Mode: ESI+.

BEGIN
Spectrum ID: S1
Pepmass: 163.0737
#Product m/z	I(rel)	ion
85.8899	9
105.0316	48	C7H5O+ loss of C3H6O
105.0787	3
105.1059	3
163.0757	100	precursor
END
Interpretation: Composition C10H11O2+; not identified further. A better scan would help confirm this. RT 189 s.
Possible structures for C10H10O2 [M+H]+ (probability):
Benzoylacetone, CC(=O)CC(=O)c1ccccc1, p=26%
Allyl benzoate, C=CCOC(=O)c1ccccc1, p=19%
other, p=55%

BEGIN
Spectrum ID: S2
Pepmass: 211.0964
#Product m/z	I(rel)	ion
105.0332	48	C7H5O+ benzoyl
148.8257	6
149.0356	20
149.0592	100	C9H9O2+ (piece *CCOC(=O)c1ccccc1)
150.0396	5
150.0641	8
161.9948	7
211.0956	9	precursor
END
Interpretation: [M+H]+ of C11H14O4, probably 2-(2-Hydroxyethoxy)ethyl benzoate, O=C(OCCOCCO)c1ccccc1. RT 189 s.
Possible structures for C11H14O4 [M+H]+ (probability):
2-(2-Hydroxyethoxy)ethyl benzoate, O=C(OCCOCCO)c1ccccc1, p=74%
other, p=26%

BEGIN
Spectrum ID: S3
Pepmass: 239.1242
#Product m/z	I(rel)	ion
105.0351	12	C7H5O+
122.1090	12
123.0783	10	C6H12NaO+
163.0733	100	C8H12NaO2+ loss of C3H8O2
189.0030	8
198.9570	9
221.1015	11
221.2161	10
239.1235	24	precursor
END
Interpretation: Ion formula probably C11H20NaO4+. RT 193 s.

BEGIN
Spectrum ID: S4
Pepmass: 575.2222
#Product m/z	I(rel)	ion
163.0693	4
233.0775	7	C11H14NaO4+
261.1092	19
262.1135	6
337.1017	47	C18H18NaO5+
338.1104	9
365.0123	6
365.1364	100
366.1317	15
367.1449	5
END
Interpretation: C31H36NaO9+; most likely C31H36O9 as [M+Na]+. No structure assigned. RT 197 s.

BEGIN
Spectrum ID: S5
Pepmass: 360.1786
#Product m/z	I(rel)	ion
105.0267	5
105.0368	5
142.9524	5
163.0740	100	C10H11O2+
164.0553	6	C5H10NO5+
164.0754	13
301.9603	4
319.1776	4
343.1524	18	C20H23O5+ loss of NH3
358.2886	4
END
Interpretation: Likely Di(propylene glycol) dibenzoate, CC(COCC(C)OC(=O)c1ccccc1)OC(=O)c1ccccc1 or a close isomer (C20H22O5, [M+NH4]+). A better scan would help confirm this. RT 213 s.
Possible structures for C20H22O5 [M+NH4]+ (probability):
Di(propylene glycol) dibenzoate, CC(COCC(C)OC(=O)c1ccccc1)OC(=O)c1ccccc1, p=46%
2-(2-benzoyloxypropoxy)propyl benzoate, CC(COC(=O)c1ccccc1)OCC(C)OC(=O)c1ccccc1, p=19%
2-(1-benzoyloxypropan-2-yloxy)propyl benzoate, CC(COC(=O)c1ccccc1)OC(C)COC(=O)c1ccccc1, p=9%
3-(3-benzoyloxypropoxy)propyl benzoate, O=C(OCCCOCCCOC(=O)c1ccccc1)c1ccccc1, p=8%
other, p=18%

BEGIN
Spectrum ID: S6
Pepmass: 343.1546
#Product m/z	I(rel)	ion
91.0490	8
97.0988	4
105.0319	13	C7H5O+
106.0398	4
163.0736	100	C10H11O2+
164.0795	16
205.0817	3
331.2213	4
341.1867	5
341.2260	3
END
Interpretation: [M+H]+ of C20H22O5; best candidate, uncertain: Di(propylene glycol) dibenzoate, CC(COCC(C)OC(=O)c1ccccc1)OC(=O)c1ccccc1. A better scan would help confirm this. RT 217 s.
Possible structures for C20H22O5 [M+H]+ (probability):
Di(propylene glycol) dibenzoate, CC(COCC(C)OC(=O)c1ccccc1)OC(=O)c1ccccc1, p=54%
2-(2-benzoyloxypropoxy)propyl benzoate, CC(COC(=O)c1ccccc1)OCC(C)OC(=O)c1ccccc1, p=6%
3-(3-benzoyloxypropoxy)propyl benzoate, O=C(OCCCOCCCOC(=O)c1ccccc1)c1ccccc1, p=6%
other, p=34%

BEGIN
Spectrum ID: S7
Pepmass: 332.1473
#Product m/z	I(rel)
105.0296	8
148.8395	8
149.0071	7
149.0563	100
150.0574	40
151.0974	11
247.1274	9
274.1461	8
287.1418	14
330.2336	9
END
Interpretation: Ion formula probably C18H22NO5+. A better scan would help confirm this. Much of the strong signal is not assigned to this ion. RT 221 s.

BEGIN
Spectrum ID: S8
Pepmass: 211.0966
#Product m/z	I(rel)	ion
105.0349	26	C7H5O+ benzoyl
106.0375	11
143.9789	10
149.0135	11
149.0613	100	C9H9O2+ (piece *CCOC(=O)c1ccccc1)
150.0670	14
151.0734	10	C9H11O2+ (piece *CCOC(=O)c1ccccc1)
162.0031	10
192.1007	8
197.0126	10
END
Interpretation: [M+H]+ of C11H14O4, probably 2-(2-Hydroxyethoxy)ethyl benzoate, O=C(OCCOCCO)c1ccccc1. RT 223 s.
Possible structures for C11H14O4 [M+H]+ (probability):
2-(2-Hydroxyethoxy)ethyl benzoate, O=C(OCCOCCO)c1ccccc1, p=73%
other, p=27%

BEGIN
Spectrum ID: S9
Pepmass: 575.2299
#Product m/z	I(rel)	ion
233.0791	10
261.1076	33	C13H18NaO4+
335.1842	5
337.0990	100
338.0980	16
364.9556	5
365.0703	12
365.1331	94	C20H22NaO5+
366.1362	22
367.1437	10
END
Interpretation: C31H36NaO9+; most likely C31H36O9 as [M+Na]+. No structure assigned. RT 231 s.

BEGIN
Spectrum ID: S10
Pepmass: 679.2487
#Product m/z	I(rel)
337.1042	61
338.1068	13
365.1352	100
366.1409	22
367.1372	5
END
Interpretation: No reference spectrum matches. Tentative formulas, best first: C40H39O10+ (100% of fragment height). RT 235 s.

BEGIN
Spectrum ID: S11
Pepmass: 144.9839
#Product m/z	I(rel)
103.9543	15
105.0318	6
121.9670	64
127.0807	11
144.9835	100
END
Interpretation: Composition C5H2N2NaS+; not identified further. A better scan would help confirm this. RT 238 s.

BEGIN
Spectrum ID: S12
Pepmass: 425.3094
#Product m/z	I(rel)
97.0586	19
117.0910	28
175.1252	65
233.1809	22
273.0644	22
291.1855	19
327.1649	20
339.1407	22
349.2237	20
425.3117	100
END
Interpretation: Ion formula probably C21H45O8+. A better scan would help confirm this. Much of the strong signal is not assigned to this ion. RT 242 s.

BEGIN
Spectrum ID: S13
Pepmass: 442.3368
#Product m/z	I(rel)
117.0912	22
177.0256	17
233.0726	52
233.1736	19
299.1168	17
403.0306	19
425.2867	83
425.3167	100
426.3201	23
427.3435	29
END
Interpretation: Ion formula probably C21H48NO8+. A better scan would help confirm this. Much of the strong signal is not assigned to this ion. RT 243 s.

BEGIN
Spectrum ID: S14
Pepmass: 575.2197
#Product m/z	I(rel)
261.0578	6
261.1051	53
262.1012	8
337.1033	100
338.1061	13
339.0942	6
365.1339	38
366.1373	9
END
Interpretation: Ion formula probably C31H36NaO9+. RT 245 s.

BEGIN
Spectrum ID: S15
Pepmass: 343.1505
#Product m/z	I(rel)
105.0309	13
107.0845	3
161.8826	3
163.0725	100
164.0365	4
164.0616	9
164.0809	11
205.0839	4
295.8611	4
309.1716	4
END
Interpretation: Composition C20H23O5+; not identified further. A better scan would help confirm this. Much of the strong signal is not assigned to this ion. RT 251 s.

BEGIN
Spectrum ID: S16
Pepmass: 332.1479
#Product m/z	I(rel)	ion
105.0140	4
105.0352	9	C7H5O+
149.0128	6
149.0595	100	C9H9O2+
149.1459	4
150.0620	12
297.1819	4
313.0901	4
315.1130	12
330.1988	7
END
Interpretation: C18H22NO5+; most likely C18H18O5 as [M+NH4]+. No structure assigned. RT 252 s.
Possible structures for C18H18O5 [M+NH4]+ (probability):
Diethylene glycol dibenzoate, O=C(OCCOCCOC(=O)c1ccccc1)c1ccccc1, p=38%
other, p=62%

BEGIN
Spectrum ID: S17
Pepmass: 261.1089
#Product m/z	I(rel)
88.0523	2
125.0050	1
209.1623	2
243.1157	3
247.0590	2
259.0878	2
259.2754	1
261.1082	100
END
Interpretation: Ion formula probably C13H18NaO4+. Another ion of the same compound would help confirm this. RT 255 s.

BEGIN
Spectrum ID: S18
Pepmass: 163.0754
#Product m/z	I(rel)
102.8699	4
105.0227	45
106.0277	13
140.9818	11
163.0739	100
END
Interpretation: Composition C10H11O2+; not identified further. A better scan would help confirm this. RT 257 s.

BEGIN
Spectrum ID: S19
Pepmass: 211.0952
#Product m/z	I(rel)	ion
105.0335	46	C7H5O+ benzoyl
116.0039	14
141.0707	16
149.0612	100	C9H9O2+ (piece *CCOC(=O)c1ccccc1)
150.0386	5
150.0684	15
156.9500	9
181.0352	17
211.0968	9	precursor
END
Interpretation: [M+H]+ of C11H14O4, probably 2-(2-Hydroxyethoxy)ethyl benzoate, O=C(OCCOCCO)c1ccccc1. Likely class: Benzene and substituted derivatives. RT 259 s.
Possible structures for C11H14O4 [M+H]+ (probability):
2-(2-Hydroxyethoxy)ethyl benzoate, O=C(OCCOCCO)c1ccccc1, p=72%
other, p=28%

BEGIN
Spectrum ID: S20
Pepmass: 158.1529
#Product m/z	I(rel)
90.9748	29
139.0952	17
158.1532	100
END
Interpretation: Ion formula probably C9H20NO+. A better scan would help confirm this. RT 262 s.

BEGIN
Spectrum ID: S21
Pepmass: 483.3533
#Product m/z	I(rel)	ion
117.0903	100	C6H13O2+
175.1317	77	C9H19O3+
219.0726	18
223.0361	19
233.1739	83	C12H25O4+
291.1939	23
310.2374	22
311.1976	23
337.1013	20
483.3535	78	precursor
END
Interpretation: [M+H]+ of C24H50O9, probably PPG (8), CC(O)COC(C)COC(C)COC(C)COC(C)COC(C)COC(C)COC(C)CO. Likely class: Organooxygen compounds. RT 262 s.
Possible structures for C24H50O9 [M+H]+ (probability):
PPG (8), CC(O)COC(C)COC(C)COC(C)COC(C)COC(C)COC(C)COC(C)CO, p=77%
other, p=23%

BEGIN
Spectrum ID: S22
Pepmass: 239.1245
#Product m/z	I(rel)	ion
121.0541	11
149.0548	15
163.0772	100	C10H11O2+ loss of C3H8O2
164.0732	19
179.0932	19
194.1522	14
239.1250	20	precursor
END
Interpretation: C13H19O4+; most likely C13H18O4 as [M+H]+. No structure assigned. A better scan would help confirm this. RT 269 s.
Possible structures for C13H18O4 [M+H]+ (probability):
1-(2-hydroxypropoxy)propan-2-yl benzoate, CC(O)COCC(C)OC(=O)c1ccccc1, p=29%
3-(3-hydroxypropoxy)propyl benzoate, O=C(OCCCOCCCO)c1ccccc1, p=10%
2-(2-hydroxypropoxy)propyl benzoate, CC(O)COC(C)COC(=O)c1ccccc1, p=5%
1-(1-hydroxypropan-2-yloxy)propan-2-yl benzoate, CC(CO)OCC(C)OC(=O)c1ccccc1, p=5%
2-(1-hydroxypropan-2-yloxy)propyl benzoate, CC(CO)OC(C)COC(=O)c1ccccc1, p=3%
other, p=48%

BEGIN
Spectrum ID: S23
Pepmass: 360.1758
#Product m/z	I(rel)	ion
91.0474	5
105.0333	10	C7H5O+
163.0330	3
163.0751	100	C10H11O2+
164.0758	22
171.0984	4
343.1425	7
END
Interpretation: [M+NH4]+ of C20H22O5; best candidate, uncertain: Di(propylene glycol) dibenzoate, CC(COCC(C)OC(=O)c1ccccc1)OC(=O)c1ccccc1. A better scan would help confirm this. RT 281 s.
Possible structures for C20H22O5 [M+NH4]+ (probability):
Di(propylene glycol) dibenzoate, CC(COCC(C)OC(=O)c1ccccc1)OC(=O)c1ccccc1, p=56%
2-(2-benzoyloxypropoxy)propyl benzoate, CC(COC(=O)c1ccccc1)OCC(C)OC(=O)c1ccccc1, p=10%
2-(1-benzoyloxypropan-2-yloxy)propyl benzoate, CC(COC(=O)c1ccccc1)OC(C)COC(=O)c1ccccc1, p=5%
3-(3-benzoyloxypropoxy)propyl benzoate, O=C(OCCCOCCCOC(=O)c1ccccc1)c1ccccc1, p=4%
other, p=25%

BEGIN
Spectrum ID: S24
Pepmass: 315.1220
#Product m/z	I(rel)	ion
105.0350	13	C7H5O+ benzoyl
149.0137	8
149.0596	100	C9H9O2+ (piece *CCOC(=O)c1ccccc1)
150.0628	11
END
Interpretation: [M+H]+ of C18H18O5, probably Diethylene glycol dibenzoate, O=C(OCCOCCOC(=O)c1ccccc1)c1ccccc1. A better scan would help confirm this. RT 284 s.
Possible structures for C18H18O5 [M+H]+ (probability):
Diethylene glycol dibenzoate, O=C(OCCOCCOC(=O)c1ccccc1)c1ccccc1, p=83%
other, p=17%

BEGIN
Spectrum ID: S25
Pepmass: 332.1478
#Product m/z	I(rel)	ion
105.0309	11
149.0337	21
149.0607	100	C9H9O2+
150.0571	22
151.0656	9
163.0724	4
181.1291	8
312.2256	3
315.1172	7
316.1236	4
END
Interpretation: Ion formula probably C18H22NO5+. A better scan would help confirm this. RT 285 s.
Possible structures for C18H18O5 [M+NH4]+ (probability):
Diethylene glycol dibenzoate, O=C(OCCOCCOC(=O)c1ccccc1)c1ccccc1, p=29%
other, p=71%

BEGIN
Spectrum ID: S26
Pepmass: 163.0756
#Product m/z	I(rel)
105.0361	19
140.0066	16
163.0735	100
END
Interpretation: Composition C10H11O2+; not identified further. A better scan would help confirm this. RT 290 s.

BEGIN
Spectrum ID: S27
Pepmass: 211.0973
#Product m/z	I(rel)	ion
105.0304	32
123.0249	5
149.0599	100	C9H9O2+ (piece *CCOC(=O)c1ccccc1)
150.0622	7
186.9836	14
193.1247	8
END
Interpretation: [M+H]+ of C11H14O4, probably 2-(2-Hydroxyethoxy)ethyl benzoate, O=C(OCCOCCO)c1ccccc1. A better scan would help confirm this. RT 291 s.
Possible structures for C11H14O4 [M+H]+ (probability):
2-(2-Hydroxyethoxy)ethyl benzoate, O=C(OCCOCCO)c1ccccc1, p=77%
other, p=23%

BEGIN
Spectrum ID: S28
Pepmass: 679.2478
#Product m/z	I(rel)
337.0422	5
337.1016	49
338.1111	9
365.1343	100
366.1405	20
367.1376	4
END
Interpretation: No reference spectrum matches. Tentative formulas, best first: C29H43O18+ (100% of fragment height). RT 299 s.

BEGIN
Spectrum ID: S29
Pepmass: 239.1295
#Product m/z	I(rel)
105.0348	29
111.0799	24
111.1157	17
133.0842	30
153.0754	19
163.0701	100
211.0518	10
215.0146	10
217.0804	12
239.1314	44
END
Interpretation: Composition C13H19O4+; not identified further. A better scan would help confirm this. RT 307 s.

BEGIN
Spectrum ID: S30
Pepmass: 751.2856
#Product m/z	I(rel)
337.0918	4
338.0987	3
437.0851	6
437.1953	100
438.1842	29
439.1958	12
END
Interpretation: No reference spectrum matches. Tentative formulas, best first: C30H47N4O18+ (85% of fragment height). RT 313 s.

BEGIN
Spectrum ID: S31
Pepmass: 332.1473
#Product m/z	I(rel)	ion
105.0305	4
149.0134	12
149.0594	100	C9H9O2+
150.0380	5	C4H8NO5+
150.0603	9
151.0546	4	C12H7+
209.1225	4
243.0289	5
271.0691	5
279.2024	5
END
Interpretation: C18H22NO5+; most likely C18H18O5 as [M+NH4]+. No structure assigned. RT 322 s.
Possible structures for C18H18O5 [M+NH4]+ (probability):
Diethylene glycol dibenzoate, O=C(OCCOCCOC(=O)c1ccccc1)c1ccccc1, p=38%
other, p=62%

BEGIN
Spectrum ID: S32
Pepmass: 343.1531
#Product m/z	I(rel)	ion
105.0353	23	C7H5O+
163.0754	100	C10H11O2+
164.0801	12
181.1221	6	C11H17O2+
213.0795	4
300.9998	3
309.2104	3
END
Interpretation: Likely Di(propylene glycol) dibenzoate, CC(COCC(C)OC(=O)c1ccccc1)OC(=O)c1ccccc1 or a close isomer (C20H22O5, [M+H]+). A better scan would help confirm this. RT 322 s.
Possible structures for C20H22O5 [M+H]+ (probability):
Di(propylene glycol) dibenzoate, CC(COCC(C)OC(=O)c1ccccc1)OC(=O)c1ccccc1, p=38%
2-(2-benzoyloxypropoxy)propyl benzoate, CC(COC(=O)c1ccccc1)OCC(C)OC(=O)c1ccccc1, p=8%
3-(3-benzoyloxypropoxy)propyl benzoate, O=C(OCCCOCCCOC(=O)c1ccccc1)c1ccccc1, p=5%
other, p=49%

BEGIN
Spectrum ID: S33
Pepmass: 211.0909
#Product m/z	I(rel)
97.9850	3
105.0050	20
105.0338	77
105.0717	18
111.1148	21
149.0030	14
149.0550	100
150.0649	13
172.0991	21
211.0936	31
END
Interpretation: Ion formula probably C9H16NaO4+. A better scan would help confirm this. Much of the strong signal is not assigned to this ion. RT 323 s.

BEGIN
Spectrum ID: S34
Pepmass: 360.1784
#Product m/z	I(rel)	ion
105.0127	13
105.0325	25	C7H5O+
149.0484	15
163.0749	100	C10H11O2+
164.0770	35
164.9181	13
232.0531	8
304.1500	12
339.1897	10
344.1372	18
END
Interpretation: Likely Di(propylene glycol) dibenzoate, CC(COCC(C)OC(=O)c1ccccc1)OC(=O)c1ccccc1 or a close isomer (C20H22O5, [M+NH4]+). A better scan would help confirm this. RT 324 s.
Possible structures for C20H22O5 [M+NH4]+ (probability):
Di(propylene glycol) dibenzoate, CC(COCC(C)OC(=O)c1ccccc1)OC(=O)c1ccccc1, p=46%
2-(2-benzoyloxypropoxy)propyl benzoate, CC(COC(=O)c1ccccc1)OCC(C)OC(=O)c1ccccc1, p=19%
2-(1-benzoyloxypropan-2-yloxy)propyl benzoate, CC(COC(=O)c1ccccc1)OC(C)COC(=O)c1ccccc1, p=9%
3-(3-benzoyloxypropoxy)propyl benzoate, O=C(OCCCOCCCOC(=O)c1ccccc1)c1ccccc1, p=8%
other, p=18%

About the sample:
Mass spectrometer: maXis
This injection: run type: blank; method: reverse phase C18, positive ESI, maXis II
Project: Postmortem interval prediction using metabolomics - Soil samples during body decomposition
